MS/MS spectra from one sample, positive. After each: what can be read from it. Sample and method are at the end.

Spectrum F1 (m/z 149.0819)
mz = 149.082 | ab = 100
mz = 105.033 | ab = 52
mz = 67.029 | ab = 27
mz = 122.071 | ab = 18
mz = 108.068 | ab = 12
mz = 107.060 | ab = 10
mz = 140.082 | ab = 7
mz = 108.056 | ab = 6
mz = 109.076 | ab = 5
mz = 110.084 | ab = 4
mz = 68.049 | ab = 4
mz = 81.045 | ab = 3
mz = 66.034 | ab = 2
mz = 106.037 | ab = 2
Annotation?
Ion C7H9N4+, likely [M+H]+ of C7H8N4; structure open. Retention 579 s.
Chance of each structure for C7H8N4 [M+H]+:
(4,6-Dimethylpyrimidin-2-yl)cyanamide, Cc1cc(C)nc(NC#N)n1: 0.09
(2,6-dimethylpyrimidin-4-yl)cyanamide, Cc1cc(NC#N)nc(C)n1: 0.09
5,7-dimethyl-[1,2,4]triazolo[1,5-a]pyrimidine, Cc1cc(C)n2ncnc2n1: 0.06
none of these: 0.76
Annotated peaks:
m/z 66.034 C4H4N+ (C3H5N3 lost)
m/z 67.029 C3H3N2+ (C4H6N2 lost)
m/z 68.049 C4H6N+ (C3H3N3 lost)
m/z 81.045 C4H5N2+ (C3H4N2 lost)
m/z 107.060 C6H7N2+ (CH2N2 lost)
m/z 108.056 C5H6N3+ (C2H3N lost)
m/z 108.068 C6H8N2+•
m/z 109.076 C6H9N2+ (CN2 lost)
m/z 122.071 C6H8N3+ (HCN lost)
m/z 149.082 precursor

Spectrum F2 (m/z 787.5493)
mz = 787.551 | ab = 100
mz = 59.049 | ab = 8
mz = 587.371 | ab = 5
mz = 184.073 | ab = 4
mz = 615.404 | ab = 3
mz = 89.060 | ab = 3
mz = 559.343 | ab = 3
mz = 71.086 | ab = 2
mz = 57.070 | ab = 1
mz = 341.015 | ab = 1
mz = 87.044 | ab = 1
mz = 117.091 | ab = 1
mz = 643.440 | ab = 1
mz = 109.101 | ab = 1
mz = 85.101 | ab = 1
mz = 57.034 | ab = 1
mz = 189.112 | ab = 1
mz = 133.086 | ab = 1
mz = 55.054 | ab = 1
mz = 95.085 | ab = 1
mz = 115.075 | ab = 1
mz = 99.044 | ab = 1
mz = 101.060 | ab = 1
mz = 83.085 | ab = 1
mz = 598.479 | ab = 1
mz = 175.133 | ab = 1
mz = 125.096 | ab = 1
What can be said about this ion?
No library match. No formula scored well. Small ions: 133.086 C6H13O3+, 117.091 C6H13O2+, 115.075 C6H11O2+, 109.101 C8H13+, 101.060 C5H9O2+, 99.044 C5H7O2+, 95.085 C7H11+, 89.060 C4H9O2+, 87.044 C4H7O2+, 85.101 C6H13+, 83.085 C6H11+, 71.086 C5H11+, 59.049 C3H7O+, 57.070 C4H9+, 57.034 C3H5O+, 55.054 C4H7+. Possible markers: 89.060 (polyethylene glycol unit). Retention 580 s.

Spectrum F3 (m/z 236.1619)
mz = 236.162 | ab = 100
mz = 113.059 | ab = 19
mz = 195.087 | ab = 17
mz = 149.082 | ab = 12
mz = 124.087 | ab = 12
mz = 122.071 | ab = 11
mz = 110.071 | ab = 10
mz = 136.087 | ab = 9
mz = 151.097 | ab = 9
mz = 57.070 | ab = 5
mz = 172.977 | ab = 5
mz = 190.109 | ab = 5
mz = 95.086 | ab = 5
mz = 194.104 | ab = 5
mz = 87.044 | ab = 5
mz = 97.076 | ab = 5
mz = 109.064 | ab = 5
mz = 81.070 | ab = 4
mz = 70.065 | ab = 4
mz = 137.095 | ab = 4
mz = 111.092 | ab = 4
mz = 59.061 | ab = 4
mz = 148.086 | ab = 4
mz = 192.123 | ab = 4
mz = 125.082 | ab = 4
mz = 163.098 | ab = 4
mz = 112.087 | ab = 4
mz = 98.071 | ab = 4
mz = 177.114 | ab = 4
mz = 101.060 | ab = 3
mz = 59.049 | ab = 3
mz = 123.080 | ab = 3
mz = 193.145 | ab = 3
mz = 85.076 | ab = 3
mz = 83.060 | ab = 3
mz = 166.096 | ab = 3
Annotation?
Best ion formula, uncertain: C10H18N7+. Another ion of the same compound would help confirm this. Retention 580 s.
Annotated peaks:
m/z 57.070 C4H9+
m/z 59.061 C2H7N2+
m/z 70.065 C4H8N+
m/z 83.060 C4H7N2+
m/z 85.076 C4H9N2+
m/z 97.076 C5H9N2+
m/z 98.071 C4H8N3+
m/z 110.071 C5H8N3+
m/z 111.092 C6H11N2+
m/z 112.087 C5H10N3+
m/z 122.071 C6H8N3+
m/z 123.080 C6H9N3+•
m/z 124.087 C6H10N3+
m/z 125.082 C5H9N4+
m/z 136.087 C7H10N3+
m/z 137.095 C7H11N3+•
m/z 148.086 C8H10N3+ (C2H8N4 lost)
m/z 149.082 C7H9N4+ (C3H9N3 lost)
m/z 151.097 C7H11N4+ (C3H7N3 lost)
m/z 163.098 C8H11N4+ (C2H7N3 lost)
m/z 166.096 C6H10N6+•
m/z 190.109 C9H12N5+ (CH6N2 lost)
m/z 192.123 C9H14N5+ (CH4N2 lost)
m/z 236.162 precursor

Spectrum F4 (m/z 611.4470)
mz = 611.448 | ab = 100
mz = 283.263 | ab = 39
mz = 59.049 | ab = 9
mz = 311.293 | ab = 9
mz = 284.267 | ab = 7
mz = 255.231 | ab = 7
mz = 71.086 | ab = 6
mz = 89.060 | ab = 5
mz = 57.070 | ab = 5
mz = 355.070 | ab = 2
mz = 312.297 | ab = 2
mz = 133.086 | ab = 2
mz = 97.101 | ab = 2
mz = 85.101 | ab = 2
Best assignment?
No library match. No formula scored well. Small ions: 133.086 C6H13O3+, 89.060 C4H9O2+, 71.086 C5H11+, 59.049 C3H7O+, 57.070 C4H9+. Retention 590 s.

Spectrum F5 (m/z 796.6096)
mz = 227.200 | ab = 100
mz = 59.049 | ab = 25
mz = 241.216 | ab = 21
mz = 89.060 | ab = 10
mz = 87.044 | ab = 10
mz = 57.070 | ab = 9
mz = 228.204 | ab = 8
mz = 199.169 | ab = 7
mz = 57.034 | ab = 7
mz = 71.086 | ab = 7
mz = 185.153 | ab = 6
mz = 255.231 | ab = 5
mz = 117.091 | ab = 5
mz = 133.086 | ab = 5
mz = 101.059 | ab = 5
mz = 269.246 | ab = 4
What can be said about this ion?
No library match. No formula scored well. Small ions: 117.091 C6H13O2+, 89.060 C4H9O2+, 87.044 C4H7O2+, 71.086 C5H11+, 59.049 C3H7O+, 57.070 C4H9+, 57.034 C3H5O+. Retention 595 s.

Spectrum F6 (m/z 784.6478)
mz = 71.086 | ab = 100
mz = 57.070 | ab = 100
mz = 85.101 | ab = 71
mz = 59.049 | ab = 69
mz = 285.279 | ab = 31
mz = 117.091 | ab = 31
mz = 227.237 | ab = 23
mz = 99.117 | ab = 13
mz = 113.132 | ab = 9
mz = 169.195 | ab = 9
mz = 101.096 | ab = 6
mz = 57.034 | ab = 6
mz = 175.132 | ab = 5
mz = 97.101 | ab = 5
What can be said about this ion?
Best ion formula, uncertain: C42H90NO11+. Retention 610 s.
Chance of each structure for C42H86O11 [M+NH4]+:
CCCCCCCCCCCCOCC(C)OCC(C)OCC(C)OCC(C)OCC(C)OCC(C)OCC(C)OCC(C)OCC(C)OCC(C)O (in silico): 0.10
none of these: 0.90
Annotated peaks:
m/z 57.034 C3H5O+
m/z 57.070 C4H9+
m/z 59.049 C3H7O+
m/z 71.086 C5H11+
m/z 85.101 C6H13+
m/z 97.101 C7H13+
m/z 99.117 C7H15+
m/z 101.096 C6H13O+
m/z 113.132 C8H17+
m/z 117.091 C6H13O2+
m/z 169.195 C12H25+
m/z 175.132 C9H19O3+
m/z 227.237 C15H31O+
m/z 285.279 C18H37O2+

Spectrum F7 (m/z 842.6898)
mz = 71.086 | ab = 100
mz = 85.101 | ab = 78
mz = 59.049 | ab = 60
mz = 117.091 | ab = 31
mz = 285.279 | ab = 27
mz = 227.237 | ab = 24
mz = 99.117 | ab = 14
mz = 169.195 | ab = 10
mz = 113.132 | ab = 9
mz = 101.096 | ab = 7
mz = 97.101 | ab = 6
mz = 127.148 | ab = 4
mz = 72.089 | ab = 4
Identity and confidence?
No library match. No formula scored well. Small ions: 169.195 C12H25+, 117.091 C6H13O2+, 113.132 C8H17+, 101.096 C6H13O+, 99.117 C7H15+, 97.101 C7H13+, 85.101 C6H13+, 71.086 C5H11+, 59.049 C3H7O+. Retention 622 s.

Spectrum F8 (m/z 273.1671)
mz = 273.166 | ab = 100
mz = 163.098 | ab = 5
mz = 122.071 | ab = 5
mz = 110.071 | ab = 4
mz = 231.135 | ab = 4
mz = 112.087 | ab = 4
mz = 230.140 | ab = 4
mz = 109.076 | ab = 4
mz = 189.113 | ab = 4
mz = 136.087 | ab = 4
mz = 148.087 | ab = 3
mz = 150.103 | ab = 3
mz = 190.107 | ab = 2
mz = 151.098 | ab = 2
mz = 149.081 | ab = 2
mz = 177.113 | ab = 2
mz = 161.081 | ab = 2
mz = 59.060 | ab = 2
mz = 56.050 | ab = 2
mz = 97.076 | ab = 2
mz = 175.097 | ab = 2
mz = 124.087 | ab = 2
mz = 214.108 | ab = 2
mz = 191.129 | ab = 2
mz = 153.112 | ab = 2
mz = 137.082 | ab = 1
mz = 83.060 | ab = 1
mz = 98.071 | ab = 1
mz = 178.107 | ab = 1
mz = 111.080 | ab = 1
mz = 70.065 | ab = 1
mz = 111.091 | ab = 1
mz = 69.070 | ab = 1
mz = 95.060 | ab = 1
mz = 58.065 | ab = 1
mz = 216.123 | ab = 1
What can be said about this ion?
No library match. No formula scored well. Small ions: 163.098 C8H11N4+, 151.098 C7H11N4+, 150.103 C8H12N3+, 148.087 C8H10N3+, 137.082 C6H9N4+, 136.087 C7H10N3+, 124.087 C6H10N3+, 122.071 C6H8N3+, 112.087 C5H10N3+, 111.091 C6H11N2+, 110.071 C5H8N3+, 109.076 C6H9N2+, 98.071 C4H8N3+, 97.076 C5H9N2+, 95.060 C5H7N2+, 83.060 C4H7N2+, 70.065 C4H8N+, 69.070 C5H9+, 59.060 C2H7N2+, 58.065 C3H8N+, 56.050 C3H6N+. Possible markers: 110.071 (histidine immonium), 70.065 (proline immonium). Retention 624 s.

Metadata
Source given for the study: built environment
Acquired on: Q Exactive
Method: C18 positive ESI Q Exactive Plus
Extract: 50% ethanol
Setting: office building
Material: linoleum surface swab
Surface location: floor_addIfOfficeOrLab
Title: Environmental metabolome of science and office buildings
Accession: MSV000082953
